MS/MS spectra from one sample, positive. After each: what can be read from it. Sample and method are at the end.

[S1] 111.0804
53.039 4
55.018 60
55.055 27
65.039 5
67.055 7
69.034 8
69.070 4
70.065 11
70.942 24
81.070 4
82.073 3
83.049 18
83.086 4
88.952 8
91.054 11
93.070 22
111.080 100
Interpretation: Neutral losses: H2O to 93.070, C2H4 to 83.049, C3H6 to 69.034, C4H8 to 55.018. Fragments with one fitting formula: 93.070 C7H9+, 83.086 C6H11+, 83.049 C5H7O+, 81.070 C6H9+, 70.065 C4H8N+, 69.070 C5H9+, 69.034 C4H5O+, 67.055 C5H7+, 65.039 C5H5+, 55.055 C4H7+, 55.018 C3H3O+, 53.039 C4H5+. tR 2.3 min.

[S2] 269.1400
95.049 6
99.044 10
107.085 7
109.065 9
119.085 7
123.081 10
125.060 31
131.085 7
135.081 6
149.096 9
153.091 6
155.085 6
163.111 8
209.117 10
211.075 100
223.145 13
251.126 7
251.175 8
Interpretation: Fragments with one fitting formula: 153.091 C9H13O2+, 149.096 C10H13O+, 135.081 C9H11O+, 131.085 C10H11+, 125.060 C7H9O2+, 123.081 C8H11O+, 119.085 C9H11+, 109.065 C7H9O+, 107.085 C8H11+, 99.044 C5H7O2+, 95.049 C6H7O+. tR 2.3 min.

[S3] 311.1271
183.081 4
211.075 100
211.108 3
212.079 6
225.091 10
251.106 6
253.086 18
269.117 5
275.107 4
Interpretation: Composition C19H19O4+; not identified further. A better scan would help confirm this. Confidence 0.96. tR 2.3 min.
Peak assignments: 183.081 C13H11O+; 211.075 C14H11O2+; 225.091 C15H13O2+ (C4H6O2 lost); 251.106 C17H15O2+ (C2H4O2 lost); 253.086 C16H13O3+ (C3H6O lost); 269.117 C17H17O3+ (C2H2O lost)

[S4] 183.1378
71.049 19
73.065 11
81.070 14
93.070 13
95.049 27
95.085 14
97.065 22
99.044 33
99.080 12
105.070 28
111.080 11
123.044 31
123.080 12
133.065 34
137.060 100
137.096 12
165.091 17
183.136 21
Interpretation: Composition C11H19O2+; not identified further. Confidence 1.00. tR 2.3 min.
Peak assignments: 71.049 C4H7O+; 73.065 C4H9O+; 81.070 C6H9+; 93.070 C7H9+ (C4H10O2 lost); 95.049 C6H7O+ (C5H12O lost); 95.085 C7H11+ (C4H8O2 lost); 97.065 C6H9O+ (C5H10O lost); 99.044 C5H7O2+ (C6H12 lost); 99.080 C6H11O+ (C5H8O lost); 105.070 C8H9+ (C3H10O2 lost); 111.080 C7H11O+ (C4H8O lost); 123.080 C8H11O+ (C3H8O lost); 137.096 C9H13O+ (C2H6O lost); 183.136 C11H19O2+ (precursor)

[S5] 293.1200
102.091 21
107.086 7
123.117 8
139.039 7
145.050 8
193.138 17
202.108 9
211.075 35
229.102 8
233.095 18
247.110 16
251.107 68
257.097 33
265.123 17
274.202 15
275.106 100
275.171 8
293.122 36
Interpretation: Fragments with one fitting formula: 139.039 C7H7O3+, 123.117 C9H15+, 107.086 C8H11+, 102.091 C5H12NO+. tR 2.3 min.

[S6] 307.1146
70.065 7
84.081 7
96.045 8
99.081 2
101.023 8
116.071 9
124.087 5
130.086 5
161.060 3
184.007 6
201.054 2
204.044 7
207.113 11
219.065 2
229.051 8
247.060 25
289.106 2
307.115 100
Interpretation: Fragments with one fitting formula: 130.086 C6H12NO2+, 124.087 C6H10N3+, 116.071 C5H10NO2+, 101.023 C4H5O3+, 99.081 C6H11O+, 96.045 C5H6NO+, 84.081 C5H10N+, 70.065 C4H8N+. tR 2.3 min.

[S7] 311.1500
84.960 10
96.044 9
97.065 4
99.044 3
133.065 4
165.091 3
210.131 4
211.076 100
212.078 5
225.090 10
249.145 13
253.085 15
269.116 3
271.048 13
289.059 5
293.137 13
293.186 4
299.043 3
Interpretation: Tentative formulas, best first: C17H19N4O2+ 0.57. Top candidate: [M+H]+ of C17H18N4O2. If C17H19N4O2+: peaks explained: 211.076 C14H11O2+, 96.044 C5H6NO+. tR 2.3 min.

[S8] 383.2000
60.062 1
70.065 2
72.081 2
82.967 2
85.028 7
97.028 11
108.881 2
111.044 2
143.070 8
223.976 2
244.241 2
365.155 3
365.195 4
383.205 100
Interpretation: Fragments with one fitting formula: 143.070 C7H11O3+, 111.044 C6H7O2+, 97.028 C5H5O2+, 85.028 C4H5O2+, 72.081 C4H10N+, 70.065 C4H8N+. Tentative formulas, best first: C19H31N2O4S+ 0.12. tR 2.4 min.

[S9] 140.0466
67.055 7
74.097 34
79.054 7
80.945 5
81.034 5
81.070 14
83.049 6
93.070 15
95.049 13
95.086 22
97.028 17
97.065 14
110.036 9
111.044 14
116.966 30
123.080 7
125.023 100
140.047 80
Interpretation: Fragments with one fitting formula: 125.023 C6H5O3+, 111.044 C6H7O2+, 97.028 C5H5O2+, 95.049 C6H7O+, 83.049 C5H7O+, 79.054 C6H7+, 67.055 C5H7+. tR 2.4 min.

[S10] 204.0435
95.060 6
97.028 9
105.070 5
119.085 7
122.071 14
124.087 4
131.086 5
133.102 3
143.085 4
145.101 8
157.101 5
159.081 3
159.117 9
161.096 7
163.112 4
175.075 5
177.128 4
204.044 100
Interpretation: Composition C6H10N3O3S+; not identified further. A better scan would help confirm this. tR 2.4 min.

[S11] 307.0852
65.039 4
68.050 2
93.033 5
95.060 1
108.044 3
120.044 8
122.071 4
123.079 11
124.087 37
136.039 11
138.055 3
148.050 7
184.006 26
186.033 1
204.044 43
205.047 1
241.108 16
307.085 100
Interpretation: [M+H]+ of C13H14N4O3S, probably Cc1cc(C)nc(NS(=O)(=O)c2ccc(NC=O)cc2)n1. Class: Benzene and substituted derivatives. Confidence 0.73. tR 2.4 min.
Chance of each structure for C13H14N4O3S [M+H]+: Cc1cc(C)nc(NS(=O)(=O)c2ccc(NC=O)cc2)n1, p=0.73; something else, p=0.27
Peak assignments: 65.039 C5H5+; 93.033 C6H5O+; 108.044 C6H6NO+; 120.044 C7H6NO+; 122.071 C6H8N3+; 123.079 C6H9N3+•; 124.087 C6H10N3+; 136.039 C7H6NO2+; 138.055 C7H8NO2+; 148.050 C7H6N3O+; 184.006 C7H6NO3S+; 204.044 C6H10N3O3S+; 241.108 C13H13N4O+ (H2O2S lost); 307.085 C13H15N4O3S+ (precursor)

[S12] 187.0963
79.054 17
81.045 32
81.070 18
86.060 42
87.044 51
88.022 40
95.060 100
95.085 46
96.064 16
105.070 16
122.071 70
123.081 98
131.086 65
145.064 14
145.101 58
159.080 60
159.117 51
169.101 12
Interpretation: Ion formula probably C9H15O4+. A better scan would help confirm this. tR 2.4 min.

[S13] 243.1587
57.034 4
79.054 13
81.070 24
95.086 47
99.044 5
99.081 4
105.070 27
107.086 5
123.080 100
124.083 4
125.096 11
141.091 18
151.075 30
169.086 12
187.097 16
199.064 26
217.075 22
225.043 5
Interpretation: C13H23O4+; most likely C13H22O4 as [M+H]+. No structure assigned. Confidence 0.85. tR 2.4 min.
Peak assignments: 57.034 C3H5O+; 79.054 C6H7+; 81.070 C6H9+; 95.086 C7H11+; 99.044 C5H7O2+; 99.081 C6H11O+; 105.070 C8H9+; 107.086 C8H11+; 123.080 C8H11O+; 125.096 C8H13O+; 141.091 C8H13O2+; 169.086 C9H13O3+ (C4H10O lost); 187.097 C9H15O4+ (C4H8 lost)

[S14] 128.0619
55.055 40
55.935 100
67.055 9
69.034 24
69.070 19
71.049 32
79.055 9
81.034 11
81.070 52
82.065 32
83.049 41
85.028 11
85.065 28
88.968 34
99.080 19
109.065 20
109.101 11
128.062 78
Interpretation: Fragments with one fitting formula: 79.055 C6H7+, 67.055 C5H7+. tR 2.4 min.

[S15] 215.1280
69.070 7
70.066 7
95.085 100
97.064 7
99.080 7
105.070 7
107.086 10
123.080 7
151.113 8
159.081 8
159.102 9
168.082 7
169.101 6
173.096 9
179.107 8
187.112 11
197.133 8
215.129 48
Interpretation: Ion formula probably C11H19O4+. Another ion of the same compound would help confirm this. Confidence 0.67. tR 2.4 min.
Peak assignments: 69.070 C5H9+; 95.085 C7H11+; 97.064 C6H9O+; 99.080 C6H11O+; 105.070 C8H9+; 107.086 C8H11+; 123.080 C8H11O+ (C3H8O3 lost); 151.113 C10H15O+ (CH2O2 + H2O lost); 159.102 C8H15O3+ (C3H4O lost); 179.107 C11H15O2+ (2 H2O lost); 215.129 C11H19O4+ (precursor)

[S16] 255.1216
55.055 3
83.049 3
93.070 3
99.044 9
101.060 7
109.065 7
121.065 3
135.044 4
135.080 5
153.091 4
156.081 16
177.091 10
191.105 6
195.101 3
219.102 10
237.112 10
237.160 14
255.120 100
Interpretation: Neutral losses: H2O to 237.112, 2 H2O to 219.102, CH2O2 + H2O to 191.105, C6H10O4 to 109.065. Fragments with one fitting formula: 156.081 C11H10N+, 135.080 C9H11O+, 121.065 C8H9O+, 109.065 C7H9O+, 101.060 C5H9O2+, 99.044 C5H7O2+, 93.070 C7H9+, 83.049 C5H7O+, 55.055 C4H7+. tR 2.4 min.

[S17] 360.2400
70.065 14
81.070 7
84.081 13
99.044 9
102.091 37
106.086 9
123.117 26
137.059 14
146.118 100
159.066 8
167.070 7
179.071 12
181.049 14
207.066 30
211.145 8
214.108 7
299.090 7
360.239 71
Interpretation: Fragments with one fitting formula: 146.118 C7H16NO2+, 123.117 C9H15+, 106.086 C4H12NO2+, 102.091 C5H12NO+, 99.044 C5H7O2+, 84.081 C5H10N+, 81.070 C6H9+, 70.065 C4H8N+. tR 2.5 min.

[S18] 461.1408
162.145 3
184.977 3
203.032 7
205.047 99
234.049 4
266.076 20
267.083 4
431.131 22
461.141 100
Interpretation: C21H26NaO10+; most likely C21H26O10 as [M+Na]+. No structure assigned. Confidence 0.89. tR 2.5 min.
Chance of each structure for C21H26O10 [M+Na]+: COc1cc(C(O)C(CO)Oc2c(OC)cc(C(=O)C(O)CO)cc2OC)ccc1O (in silico), p=0.16; something else, p=0.84
Peak assignments: 203.032 C9H8NaO4+; 205.047 C9H10NaO4+; 266.076 C11H15NaO6+•; 431.131 C20H24NaO9+ (CH2O lost); 461.141 C21H26NaO10+ (precursor)

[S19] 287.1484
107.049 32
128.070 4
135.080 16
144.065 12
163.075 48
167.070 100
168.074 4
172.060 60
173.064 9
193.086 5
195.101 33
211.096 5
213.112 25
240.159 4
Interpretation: [M+H]+ of C14H22O6; best candidate, uncertain: COc1cc(CCCO)cc(OC)c1OC(CO)CO. Confidence 0.65. tR 2.5 min.
Chance of each structure for C14H22O6 [M+H]+: COc1cc(CCCO)cc(OC)c1OC(CO)CO, p=0.65; something else, p=0.35
Peak assignments: 107.049 C7H7O+; 135.080 C9H11O+; 167.070 C9H11O3+; 193.086 C11H13O3+ (C3H10O3 lost); 195.101 C11H15O3+ (C3H8O3 lost); 211.096 C11H15O4+ (C3H8O2 lost); 213.112 C11H17O4+ (C3H6O2 lost)

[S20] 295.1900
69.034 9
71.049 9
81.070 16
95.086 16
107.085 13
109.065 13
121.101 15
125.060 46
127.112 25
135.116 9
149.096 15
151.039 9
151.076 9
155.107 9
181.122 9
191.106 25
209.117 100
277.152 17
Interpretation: C17H27O4+; most likely C17H26O4 as [M+H]+. No structure assigned. Confidence 0.72. tR 2.5 min.
Peak assignments: 69.034 C4H5O+; 71.049 C4H7O+; 81.070 C6H9+; 95.086 C7H11+; 107.085 C8H11+; 109.065 C7H9O+; 125.060 C7H9O2+; 127.112 C8H15O+; 135.116 C10H15+; 149.096 C10H13O+; 151.039 C8H7O3+; 151.076 C9H11O2+; 155.107 C9H15O2+; 181.122 C11H17O2+; 191.106 C12H15O2+; 209.117 C12H17O3+ (C5H10O lost)

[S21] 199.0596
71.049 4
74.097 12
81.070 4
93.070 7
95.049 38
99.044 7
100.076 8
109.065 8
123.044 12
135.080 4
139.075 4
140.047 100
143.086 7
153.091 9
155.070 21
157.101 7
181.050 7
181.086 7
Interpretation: Tentatively Syringic acid, COc1cc(C(=O)O)cc(OC)c1O or a related isomer (C9H10O5, [M+H]+). Confidence 0.53. tR 2.5 min.
Chance of each structure for C9H10O5 [M+H]+: Syringic acid, COc1cc(C(=O)O)cc(OC)c1O, p=0.43; 3-Hydroxy-4,5-dimethoxybenzoic acid, COc1cc(C(=O)O)cc(O)c1OC, p=0.11; something else, p=0.46
Peak assignments: 93.070 C7H9+; 95.049 C6H7O+; 99.044 C5H7O2+; 109.065 C7H9O+ (C2H2O4 lost); 123.044 C7H7O2+ (C2H4O3 lost); 140.047 C7H8O3+•; 155.070 C8H11O3+ (CO2 lost); 181.050 C9H9O4+ (H2O lost)

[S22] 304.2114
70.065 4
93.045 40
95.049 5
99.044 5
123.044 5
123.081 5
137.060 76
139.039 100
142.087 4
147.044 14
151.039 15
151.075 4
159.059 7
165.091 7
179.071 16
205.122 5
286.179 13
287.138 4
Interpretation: Ion formula probably C15H30NO5+. Another ion of the same compound would help confirm this. Confidence 0.63. tR 2.5 min.
Peak assignments: 99.044 C5H7O2+; 123.044 C7H7O2+; 123.081 C8H11O+; 137.060 C8H9O2+; 139.039 C7H7O3+; 147.044 C9H7O2+; 151.039 C8H7O3+; 151.075 C9H11O2+; 165.091 C10H13O2+; 205.122 C13H17O2+ (C2H13NO3 lost)

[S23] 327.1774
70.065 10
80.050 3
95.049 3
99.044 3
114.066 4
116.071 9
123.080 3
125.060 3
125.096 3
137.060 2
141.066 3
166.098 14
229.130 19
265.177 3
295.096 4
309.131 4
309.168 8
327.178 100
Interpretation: Neutral losses: H2O to 309.168. Tentative formulas, best first: C13H23N6O4+ 0.82. Top candidate: [M+H]+ of C13H22N6O4. If C13H23N6O4+: peaks explained: 309.168 C13H21N6O3+, 265.177 C12H21N6O+, 229.130 C9H17N4O3+, 166.098 C8H12N3O+, 141.066 C6H9N2O2+, 137.060 C8H9O2+, 125.096 C8H13O+, 125.060 C7H9O2+, 123.080 C8H11O+, 116.071 C5H10NO2+, 114.066 C4H8N3O+, 99.044 C5H7O2+, 95.049 C6H7O+, 80.050 C5H6N+, 70.065 C4H8N+. tR 2.5 min.

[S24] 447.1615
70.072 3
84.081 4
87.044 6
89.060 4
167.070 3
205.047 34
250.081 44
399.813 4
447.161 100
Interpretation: Ion formula probably C21H28NaO9+. Confidence 0.75. tR 2.5 min.
Peak assignments: 87.044 C4H7O2+; 89.060 C4H9O2+; 167.070 C9H11O3+; 205.047 C9H10NaO4+; 250.081 C11H15NaO5+•; 447.161 C21H28NaO9+ (precursor)

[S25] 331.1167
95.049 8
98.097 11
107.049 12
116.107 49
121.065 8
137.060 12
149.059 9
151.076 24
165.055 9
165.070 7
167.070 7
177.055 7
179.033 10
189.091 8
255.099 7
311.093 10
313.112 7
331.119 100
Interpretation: Ion formula probably C18H19O6+. Confidence 0.61. tR 2.5 min.
Chance of each structure for C18H18O6 [M+H]+: COc1ccc2c(c1)OCC(c1ccc(OC)c(OC)c1O)C2=O, p=0.06; bis(4-methylphenyl) (2R,3R)-2,3-dihydroxybutanedioate, Cc1ccc(OC(=O)C(O)C(O)C(=O)Oc2ccc(C)cc2)cc1, p=0.04; something else, p=0.90
Peak assignments: 95.049 C6H7O+; 107.049 C7H7O+; 121.065 C8H9O+; 137.060 C8H9O2+; 149.059 C9H9O2+; 151.076 C9H11O2+; 165.055 C9H9O3+; 165.070 C13H9+; 167.070 C9H11O3+; 177.055 C10H9O3+; 179.033 C9H7O4+; 189.091 C12H13O2+; 331.119 C18H19O6+ (precursor)

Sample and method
Source: Homo sapiens
MS platform: Q Exactive
Study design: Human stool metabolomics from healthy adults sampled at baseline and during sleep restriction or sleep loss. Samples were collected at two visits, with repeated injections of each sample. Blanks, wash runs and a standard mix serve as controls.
Time: visit 2
Treatment: baseline (normal sleep)
Method: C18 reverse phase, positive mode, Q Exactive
Material: stool
Extract: ethanol-water (9:1)
Title: ONR Primary - Stool
Keywords: metabolomics, GNPS, Humans, Sleep
